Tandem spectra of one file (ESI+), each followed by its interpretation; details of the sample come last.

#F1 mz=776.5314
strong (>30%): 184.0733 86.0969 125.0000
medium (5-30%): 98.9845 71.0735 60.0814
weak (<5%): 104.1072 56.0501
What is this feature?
Low-mass fragments fit 86.0969 C5H12N+, 60.0814 C3H10N+. Elutes at 13.1 min.

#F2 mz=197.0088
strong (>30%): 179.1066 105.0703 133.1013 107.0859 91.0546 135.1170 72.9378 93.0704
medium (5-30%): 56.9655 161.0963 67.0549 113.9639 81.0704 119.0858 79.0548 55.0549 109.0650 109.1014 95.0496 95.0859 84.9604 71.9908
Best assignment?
Unassigned. Elutes at 9.4 min.

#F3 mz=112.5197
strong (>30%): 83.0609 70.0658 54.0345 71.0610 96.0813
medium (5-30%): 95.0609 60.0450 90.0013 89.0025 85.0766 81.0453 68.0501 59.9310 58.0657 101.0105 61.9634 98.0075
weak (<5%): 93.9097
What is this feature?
Not annotated. Elutes at 16.3 min.

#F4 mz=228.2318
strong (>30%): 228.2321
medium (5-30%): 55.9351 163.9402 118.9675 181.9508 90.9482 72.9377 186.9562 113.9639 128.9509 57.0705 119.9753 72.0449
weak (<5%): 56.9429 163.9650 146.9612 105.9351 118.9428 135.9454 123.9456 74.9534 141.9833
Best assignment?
Best ion formula, uncertain: C14H30NO+. The call may need more than this one scan. Elutes at 13.9 min.

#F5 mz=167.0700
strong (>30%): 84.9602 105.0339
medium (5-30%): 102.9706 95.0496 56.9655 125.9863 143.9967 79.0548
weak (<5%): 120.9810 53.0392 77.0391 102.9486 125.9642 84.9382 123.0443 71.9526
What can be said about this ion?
The ion is C9H11O3+. Much of the strong signal is not assigned to this ion. Elutes at 15.0 min.

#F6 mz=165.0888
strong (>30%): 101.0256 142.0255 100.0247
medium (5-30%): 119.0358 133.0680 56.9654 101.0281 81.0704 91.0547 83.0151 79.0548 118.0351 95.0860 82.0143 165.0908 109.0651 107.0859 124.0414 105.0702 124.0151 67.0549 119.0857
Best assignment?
Low-mass fragments fit 119.0358 C5H3N4+, 109.0651 C7H9O+, 95.0860 C7H11+, 91.0547 C7H7+, 81.0704 C6H9+, 67.0549 C5H7+. Elutes at 9.8 min.

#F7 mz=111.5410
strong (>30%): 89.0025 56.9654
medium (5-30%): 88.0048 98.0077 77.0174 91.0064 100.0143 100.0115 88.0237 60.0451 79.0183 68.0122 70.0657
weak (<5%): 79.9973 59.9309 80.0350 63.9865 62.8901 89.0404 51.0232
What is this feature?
Unassigned. Elutes at 13.5 min.

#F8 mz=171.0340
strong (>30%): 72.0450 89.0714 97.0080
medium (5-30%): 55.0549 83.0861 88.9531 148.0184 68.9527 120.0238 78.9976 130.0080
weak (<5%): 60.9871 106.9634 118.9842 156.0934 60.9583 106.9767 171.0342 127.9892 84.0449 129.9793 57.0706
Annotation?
Low-mass fragments fit 55.0549 C4H7+. Elutes at 13.2 min.

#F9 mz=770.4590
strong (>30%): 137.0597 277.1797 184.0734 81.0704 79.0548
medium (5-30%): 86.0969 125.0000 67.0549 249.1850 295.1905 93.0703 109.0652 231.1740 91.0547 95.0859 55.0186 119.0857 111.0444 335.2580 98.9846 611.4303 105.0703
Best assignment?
Low-mass fragments fit 119.0857 C9H11+, 111.0444 C6H7O2+, 109.0652 C7H9O+, 105.0703 C8H9+, 95.0859 C7H11+, 93.0703 C7H9+, 91.0547 C7H7+, 86.0969 C5H12N+, 81.0704 C6H9+, 79.0548 C6H7+, 67.0549 C5H7+, 55.0186 C3H3O+. Elutes at 14.4 min.

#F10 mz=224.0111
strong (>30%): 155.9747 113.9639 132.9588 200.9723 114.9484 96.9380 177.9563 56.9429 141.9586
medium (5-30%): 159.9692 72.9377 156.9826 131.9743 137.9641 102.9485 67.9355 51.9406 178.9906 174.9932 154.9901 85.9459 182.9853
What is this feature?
Reads as inorganic or metal-containing ion. Confidence 0.80. Elutes at 13.0 min.

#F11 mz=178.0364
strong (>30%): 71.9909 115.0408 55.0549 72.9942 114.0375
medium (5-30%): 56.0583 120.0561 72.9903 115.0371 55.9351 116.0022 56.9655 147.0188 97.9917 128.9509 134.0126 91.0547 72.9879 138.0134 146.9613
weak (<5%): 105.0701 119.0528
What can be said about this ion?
Tentatively sulforaphane, C[S+]([O-])CCCCN=C=S or a related isomer (C6H11NOS2, [M+H]+). Much of the strong signal is not assigned to this ion. Elutes at 9.3 min.

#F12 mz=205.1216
strong (>30%): 113.9639 72.9377 147.0803 [C10H11O+ (loss of C3H6O)] 145.1011 [C11H13+ (loss of C2H4O2)] 131.9743 105.0702 [C8H9+] 119.0858 [C9H11+ (loss of C4H6O2)] 91.0547 [C7H7+] 163.1116 [C11H15O+ (loss of C2H2O)] 90.9482
medium (5-30%): 55.9351 205.1223 [C13H17O2+ (precursor)] 79.0548 [C6H7+] 154.9903 93.0704 [C7H9+] 117.0701 [C9H9+ (loss of C4H8O2)] 121.1014 [C9H13+ (loss of C4H4O2)] 129.0701 [C10H9+ (loss of C3H8O2)] 159.1171 [C12H15+ (loss of CH2O2)] 95.0498 [C6H7O+] 130.0779 56.9655
Best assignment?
The ion is C13H17O2+. Confidence 0.98. Elutes at 12.0 min.

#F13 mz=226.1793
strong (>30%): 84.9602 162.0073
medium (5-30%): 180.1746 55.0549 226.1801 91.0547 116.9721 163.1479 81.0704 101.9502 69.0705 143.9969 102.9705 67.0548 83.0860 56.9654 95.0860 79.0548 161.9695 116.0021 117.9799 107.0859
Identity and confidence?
Best ion formula, uncertain: C13H24NO2+. Much of the strong signal is not assigned to this ion. Elutes at 11.3 min.

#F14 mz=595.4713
strong (>30%): 79.0548 [C6H7+] 91.0547 [C7H7+] 67.0549 [C5H7+] 93.0704 [C7H9+] 81.0705 [C6H9+] 275.2005 [C18H27O2+] 105.0703 [C8H9+] 95.0860 [C7H11+] 131.0856 [C10H11+] 107.0859 [C8H11+] 119.0858 [C9H11+] 145.1012 [C11H13+] 117.0701 [C9H9+] 95.0496 [C6H7O+]
medium (5-30%): 55.0549 [C4H7+] 133.1012 [C10H13+] 69.0705 [C5H9+] 121.1014 [C9H13+] 159.1169 [C12H15+] 107.0495 [C7H7O+] 135.1169 [C10H15+] 147.1168 [C11H15+]
What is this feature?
Best ion formula, uncertain: C39H63O4+. Elutes at 15.9 min.

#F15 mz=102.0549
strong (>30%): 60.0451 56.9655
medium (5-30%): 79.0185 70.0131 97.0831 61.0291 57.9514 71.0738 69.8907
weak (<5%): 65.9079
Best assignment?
The ion is C4H8NO2+. Much of the strong signal is not assigned to this ion. Elutes at 14.3 min.

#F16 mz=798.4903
strong (>30%): 184.0733 [C5H15NO4P+] 86.0969 [C5H12N+] 125.0000 [C2H6O4P+]
medium (5-30%): 98.9846 [H4O4P+] 71.0736 60.0814 [C3H10N+]
weak (<5%): 104.1073 56.0501
What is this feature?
Best ion formula, uncertain: C42H73NO11P+. Confidence 0.76. Elutes at 15.8 min.

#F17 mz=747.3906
strong (>30%): 747.3924 [C38H60NaO13+ (precursor)] 437.1782 [C20H30NaO9+]
medium (5-30%): 551.2820 523.2518 [C25H40NaO10+] 465.2095 [C22H34NaO9+] 81.0704 [C6H9+] 91.0546 [C7H7+] 67.0549 [C5H7+] 79.0548 [C6H7+] 105.0702 [C8H9+] 81.0341 [C5H5O+] 61.0291 [C2H5O2+]
weak (<5%): 55.0549 [C4H7+] 97.0289 [C5H5O2+] 317.1786 93.0704 [C7H9+] 73.0290 [C3H5O2+] 585.3383 184.0736 [C9H12O4+•] 69.0704 [C5H9+] 217.0475 [C10H10NaO4+] 333.2037 [C18H30NaO4+]
Which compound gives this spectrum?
Best ion formula, uncertain: C38H60NaO13+. Confidence 0.58. Elutes at 14.2 min.
Chance of each structure for C38H60O13 [M+Na]+: CCCCCCC(=O)OC1C(=CC(=O)OC)CC2CC(C(C)O)OC(=O)CC(O)CC3CCCC(CC4CCOC(C=CC(C)(C)C1(O)O2)O4)O3 (0.21); CCCCCCCC(=O)OC1C(=CC(=O)OC)CC2CC(CO)OC(=O)CCC(O)C3CCCC(CC4CCOC(C=CC(C)(C)C1(O)O2)O4)O3 (0.10); CCCCCCCC(=O)OC1C(=CC(=O)OC)CC2CC(C(C)O)OC(=O)CC(O)CC3CCCC(CC4CCOC(C=CC(C)C1(O)O2)O4)O3 (0.05); CCCCCCCC(=O)OC1C(C(=O)OC)=CC2CC(C(C)O)OC(=O)CC(O)CC3CCCC(CC4CCOC(C=CC(C)(C)C1(O)O2)O4)O3 (0.04); C=C1CC(O)CCOCCC2CC(CC=O)OC(C=CC(C)(C)C3(O)OC(CC(=CC(=O)OC)C3OC(=O)CCCCCCC)CC(CO)O1)O2 (0.04); not listed (0.56)

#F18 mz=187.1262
strong (>30%): 88.0220 [C3H6NS+ (loss of C6H13N)]
medium (5-30%): 187.1264 [C9H19N2S+ (precursor)] 83.0861 [C6H11+] 55.0549 [C4H7+] 118.9676 55.9351 119.9753 84.9603 72.9377
weak (<5%): 90.9482 60.9388 163.9402 59.9309 116.9520 72.9987 59.9910 56.9655 141.9833 77.9413 163.9651 122.9647 81.0705
What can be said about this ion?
Tentatively 3-cyclohexyl-1,1-dimethylthiourea, CN(C)C(=S)NC1CCCCC1 or a related isomer (C9H18N2S, [M+H]+). Confidence 0.52. Elutes at 13.8 min.
Chance of each structure for C9H18N2S [M+H]+: 3-cyclohexyl-1,1-dimethylthiourea, CN(C)C(=S)NC1CCCCC1 (0.41); not listed (0.59)

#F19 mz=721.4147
strong (>30%): 91.0546 [C7H7+] 81.0705 [C6H9+] 79.0548 [C6H7+] 67.0549 [C5H7+] 105.0702 [C8H9+] 81.0341 [C5H5O+] 95.0496 [C6H7O+]
medium (5-30%): 119.0856 [C9H11+] 55.0549 [C4H7+] 133.1013 [C10H13+] 275.2004 [C18H27O2+] 93.0702 [C7H9+] 117.0702 [C9H9+] 69.0341 [C4H5O+] 95.0860 [C7H11+] 107.0496 [C7H7O+] 109.0651 [C7H9O+] 131.0857 [C10H11+] 161.0961 [C11H13O+] 71.0498 [C4H7O+] 128.0623 [C10H8+•] 57.0342 [C3H5O+]
What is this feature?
Ion C39H61O12+, likely [M+H]+ of C39H60O12; structure open. Confidence 0.71. Elutes at 15.4 min.

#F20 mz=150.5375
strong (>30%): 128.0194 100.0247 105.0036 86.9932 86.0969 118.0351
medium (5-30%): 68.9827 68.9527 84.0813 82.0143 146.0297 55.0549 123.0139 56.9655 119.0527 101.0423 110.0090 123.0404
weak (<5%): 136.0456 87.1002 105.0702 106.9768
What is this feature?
Unknown. Elutes at 9.4 min.

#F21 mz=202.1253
strong (>30%): 202.1260 [C10H20NOS+ (precursor)] 93.0704 [C7H9+] 138.1277 [C9H16N+ (loss of CH4OS)]
medium (5-30%): 79.0548 [C6H7+] 82.0657 [C5H8N+] 65.0062 [CH5OS+] 55.9351 128.9509 96.0812 [C6H10N+] 67.0549 [C5H7+] 84.9602 55.0549 [C4H7+] 72.9378 114.9564 146.9613 81.0704 [C6H9+] 121.1014 [C9H13+ (loss of CH7NOS)] 91.0547 [C7H7+] 101.9501 57.9355 132.9668 115.9596
Which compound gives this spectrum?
[M+H]+ of C10H19NOS; best candidate, uncertain: 9-methanesulfinylnonanenitrile, C[S+]([O-])CCCCCCCCC#N. Likely class: Sulfoxides. Confidence 0.64. Elutes at 12.1 min.
Chance of each structure for C10H19NOS [M+H]+: 9-methanesulfinylnonanenitrile, C[S+]([O-])CCCCCCCCC#N (0.64); not listed (0.36)

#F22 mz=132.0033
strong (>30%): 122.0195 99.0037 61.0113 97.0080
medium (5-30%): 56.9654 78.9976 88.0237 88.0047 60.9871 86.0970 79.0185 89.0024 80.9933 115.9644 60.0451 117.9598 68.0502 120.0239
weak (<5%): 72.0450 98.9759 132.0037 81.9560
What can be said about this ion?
Unknown. Elutes at 10.8 min.

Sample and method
Source: Arabidopsis thaliana
Instrument: Q Exactive
Extract: methanol-water (1:1)
Method: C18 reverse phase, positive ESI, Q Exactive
Material: leaves
Setting: ambient light
Treatment: wounding
Time: 3 h after wounding
Genotype: wild type (Col)
Dataset: Athaliana WT mutant 0-6h positive mode
Repository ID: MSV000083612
